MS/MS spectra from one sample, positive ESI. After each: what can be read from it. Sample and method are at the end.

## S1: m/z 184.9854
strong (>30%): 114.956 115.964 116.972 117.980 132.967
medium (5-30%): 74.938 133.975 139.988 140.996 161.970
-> Likely inorganic or metal-containing ion. Retention 379 s.

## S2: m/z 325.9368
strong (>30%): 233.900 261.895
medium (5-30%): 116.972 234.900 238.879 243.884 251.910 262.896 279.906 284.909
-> Likely inorganic or metal-containing ion. Retention 380 s.

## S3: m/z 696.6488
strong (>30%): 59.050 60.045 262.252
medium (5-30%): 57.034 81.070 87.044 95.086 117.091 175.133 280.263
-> C43H86NO5+; most likely C43H85NO5 as [M+H]+. No structure assigned. Likely class: Sphingolipids. Retention 381 s.
Annotated peaks: 280.263 C18H34NO+; 262.252 C18H32N+; 175.133 C9H19O3+; 117.091 C6H13O2+; 95.086 C7H11+; 87.044 C4H7O2+; 81.070 C6H9+; 60.045 C2H6NO+; 59.050 C3H7O+; 57.034 C3H5O+

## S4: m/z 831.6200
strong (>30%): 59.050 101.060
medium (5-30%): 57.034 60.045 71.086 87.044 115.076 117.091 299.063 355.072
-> By mass alone: 117.091 C6H13O2+, 115.076 C6H11O2+, 101.060 C5H9O2+, 87.044 C4H7O2+, 71.086 C5H11+, 60.045 C2H6NO+, 59.050 C3H7O+, 57.034 C3H5O+. Retention 382 s.

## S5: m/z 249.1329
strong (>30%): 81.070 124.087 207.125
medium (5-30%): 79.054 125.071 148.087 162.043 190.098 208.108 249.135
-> By mass alone: 125.071 C6H9N2O+, 124.087 C6H10N3+, 81.070 C6H9+, 79.054 C6H7+. Retention 382 s.

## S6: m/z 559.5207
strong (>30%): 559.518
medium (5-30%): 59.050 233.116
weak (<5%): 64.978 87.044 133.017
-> Tentative composition C36H67N2O2+. This scan alone may not settle the call. Retention 384 s.
Annotated peaks: 559.518 C36H67N2O2+ (precursor); 87.044 C4H7O2+; 59.050 C3H7O+

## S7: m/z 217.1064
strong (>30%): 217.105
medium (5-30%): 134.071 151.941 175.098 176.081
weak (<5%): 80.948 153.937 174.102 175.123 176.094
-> By mass alone: 174.102 C10H12N3+, 134.071 C7H8N3+. Retention 385 s.

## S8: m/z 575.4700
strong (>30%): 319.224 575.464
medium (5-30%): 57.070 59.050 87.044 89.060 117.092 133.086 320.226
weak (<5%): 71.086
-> By mass alone: 133.086 C6H13O3+, 117.092 C6H13O2+, 89.060 C4H9O2+, 87.044 C4H7O2+, 71.086 C5H11+, 59.050 C3H7O+, 57.070 C4H9+. Retention 387 s.

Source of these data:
Organism: Homo sapiens
Instrument: Q Exactive
Run details: time: day 1; method: C18 reverse phase, positive ESI, Q Exactive; material: oral cavity swab; extract: ethanol-water (9:1)
Accession: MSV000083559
